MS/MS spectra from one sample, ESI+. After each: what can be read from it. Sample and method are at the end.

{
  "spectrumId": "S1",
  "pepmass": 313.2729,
  "msms": [[41.0378, 771, "C3H5+"], [48.9775, 128], [55.0540, 999, "C4H7+"], [57.0699, 828, "C4H9+"], [71.0344, 128], [81.9218, 128], [175.0415, 228], [178.0772, 128], [213.9212, 628], [231.0819, 742], [266.9423, 442]]
}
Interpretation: Ion formula probably C19H37O3+. Confidence 0.82. Retention 1680 s. Energy setting: 20.

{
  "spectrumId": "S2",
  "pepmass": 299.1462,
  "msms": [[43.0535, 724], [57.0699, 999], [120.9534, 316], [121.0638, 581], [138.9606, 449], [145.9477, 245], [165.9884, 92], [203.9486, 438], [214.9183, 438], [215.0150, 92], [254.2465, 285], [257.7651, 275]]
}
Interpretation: Low-mass fragments fit 57.0699 C4H9+, 43.0535 C3H7+. Formula: undetermined. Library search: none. Retention 1694 s. Energy setting: 20.

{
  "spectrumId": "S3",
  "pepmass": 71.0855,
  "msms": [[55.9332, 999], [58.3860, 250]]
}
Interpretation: Ion formula probably C5H11+. May be an in-source fragment. Much of the strong signal is not assigned to this ion. Retention 1665 s. Energy setting: 20.

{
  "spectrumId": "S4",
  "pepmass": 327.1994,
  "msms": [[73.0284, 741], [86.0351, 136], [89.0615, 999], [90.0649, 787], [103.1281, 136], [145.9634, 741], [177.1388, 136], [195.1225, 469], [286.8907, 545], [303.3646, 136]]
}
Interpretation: Ion formula probably C14H31O8+. Much of the strong signal is not assigned to this ion. Retention 1667 s. Energy setting: 20.

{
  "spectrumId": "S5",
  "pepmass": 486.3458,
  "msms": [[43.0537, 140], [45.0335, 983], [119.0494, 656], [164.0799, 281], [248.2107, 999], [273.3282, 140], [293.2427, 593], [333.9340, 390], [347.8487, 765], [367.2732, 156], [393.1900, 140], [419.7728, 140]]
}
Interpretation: Low-mass fragments fit 45.0335 C2H5O+, 43.0537 C3H7+. Formula: undetermined. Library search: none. Retention 1673 s. Energy setting: 20.

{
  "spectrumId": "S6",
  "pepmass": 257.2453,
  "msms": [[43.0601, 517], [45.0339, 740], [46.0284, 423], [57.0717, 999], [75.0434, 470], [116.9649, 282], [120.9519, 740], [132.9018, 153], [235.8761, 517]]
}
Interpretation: Ion formula probably C16H33O2+. This scan alone may not settle the call. Much of the strong signal is not assigned to this ion. Retention 1659 s. Energy setting: 20.

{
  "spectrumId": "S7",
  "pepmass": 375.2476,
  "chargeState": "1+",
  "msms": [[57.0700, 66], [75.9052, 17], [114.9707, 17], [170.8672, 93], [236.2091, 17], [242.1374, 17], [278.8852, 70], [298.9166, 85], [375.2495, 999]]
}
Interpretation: Ion formula probably C21H36NaO4+. Another ion of the same compound would help confirm this. Retention 1674 s. Energy setting: 20.

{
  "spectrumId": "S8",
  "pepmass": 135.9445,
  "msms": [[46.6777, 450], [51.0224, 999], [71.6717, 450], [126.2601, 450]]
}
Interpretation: Reads as inorganic or metal-containing ion. This scan alone may not settle the call. Confidence 0.78. Retention 1679 s. Energy setting: 20.

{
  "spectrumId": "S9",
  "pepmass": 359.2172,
  "msms": [[49.8104, 130], [57.0700, 999, "C4H9+"], [79.3952, 130], [118.0037, 130], [174.4049, 130], [197.4319, 130], [228.4782, 130], [297.4044, 130]]
}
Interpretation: Ion formula probably C20H32NaO4+. This scan alone may not settle the call. Confidence 0.71. Retention 1673 s. Energy setting: 20.

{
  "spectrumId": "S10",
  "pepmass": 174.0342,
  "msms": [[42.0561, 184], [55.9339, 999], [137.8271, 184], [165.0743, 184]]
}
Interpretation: Reads as inorganic or metal-containing ion. Confidence 0.65. Retention 1681 s. Energy setting: 20.

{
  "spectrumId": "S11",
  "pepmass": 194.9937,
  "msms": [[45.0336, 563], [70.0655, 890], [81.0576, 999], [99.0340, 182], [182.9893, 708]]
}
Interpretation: Formula: undetermined. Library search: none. Retention 1666 s. Energy setting: 20.

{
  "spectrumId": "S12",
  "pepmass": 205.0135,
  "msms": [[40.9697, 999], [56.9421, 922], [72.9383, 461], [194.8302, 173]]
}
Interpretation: Reads as inorganic or metal-containing ion. Confidence 0.65. Retention 1675 s. Energy setting: 20.

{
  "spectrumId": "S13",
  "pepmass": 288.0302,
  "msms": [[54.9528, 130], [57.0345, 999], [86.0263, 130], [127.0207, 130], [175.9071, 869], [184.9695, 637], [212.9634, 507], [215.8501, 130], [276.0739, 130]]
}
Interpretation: Reads as inorganic or metal-containing ion. Confidence 0.65. Retention 1693 s. Energy setting: 20.

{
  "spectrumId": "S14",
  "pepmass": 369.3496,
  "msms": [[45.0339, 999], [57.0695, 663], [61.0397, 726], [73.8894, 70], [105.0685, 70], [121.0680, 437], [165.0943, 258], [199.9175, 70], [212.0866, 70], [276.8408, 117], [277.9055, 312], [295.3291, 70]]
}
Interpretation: Low-mass fragments fit 57.0695 C4H9+, 45.0339 C2H5O+. Formula: undetermined. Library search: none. Retention 1685 s. Energy setting: 20.

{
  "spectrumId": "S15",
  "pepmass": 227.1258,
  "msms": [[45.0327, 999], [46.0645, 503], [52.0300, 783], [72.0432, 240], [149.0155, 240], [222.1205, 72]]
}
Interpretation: Low-mass fragments fit 46.0645 C2H8N+, 45.0327 C2H5O+. Formula: undetermined. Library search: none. Retention 1662 s. Energy setting: 20.

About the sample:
Species: Homo sapiens
Mass spectrometer: Bruker TIMS tof MS
Run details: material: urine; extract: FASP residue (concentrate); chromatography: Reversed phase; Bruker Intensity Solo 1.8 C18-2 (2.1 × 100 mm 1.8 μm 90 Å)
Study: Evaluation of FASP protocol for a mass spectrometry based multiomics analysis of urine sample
